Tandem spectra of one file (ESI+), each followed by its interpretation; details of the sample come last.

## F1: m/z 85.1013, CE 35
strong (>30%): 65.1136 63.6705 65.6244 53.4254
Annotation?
Tentative composition C6H13+. This scan alone may not settle the call. Some main peaks are unassigned, so the spectrum may be mixed. The spectrum may be mixed. RT 2.5 min.

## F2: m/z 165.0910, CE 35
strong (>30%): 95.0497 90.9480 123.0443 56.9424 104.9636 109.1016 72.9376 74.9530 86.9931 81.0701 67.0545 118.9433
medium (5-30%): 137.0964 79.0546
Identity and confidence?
Composition C10H13O2+; not identified further. Some main peaks are unassigned, so the spectrum may be mixed. RT 2.5 min.

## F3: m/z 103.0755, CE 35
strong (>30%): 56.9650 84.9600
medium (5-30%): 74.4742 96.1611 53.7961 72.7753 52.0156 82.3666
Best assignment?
C5H11O2+; most likely C5H10O2 as [M+H]+. No structure assigned. Some main peaks are unassigned, so the spectrum may be mixed. The spectrum may be mixed. RT 2.5 min.

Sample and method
Organism or sample type: Vibrio cholerae
Mass spectrometer: Thermo Fusion Orbitrap
Strain: N16961 background
Method: rp pos
Material: bacterial cells
This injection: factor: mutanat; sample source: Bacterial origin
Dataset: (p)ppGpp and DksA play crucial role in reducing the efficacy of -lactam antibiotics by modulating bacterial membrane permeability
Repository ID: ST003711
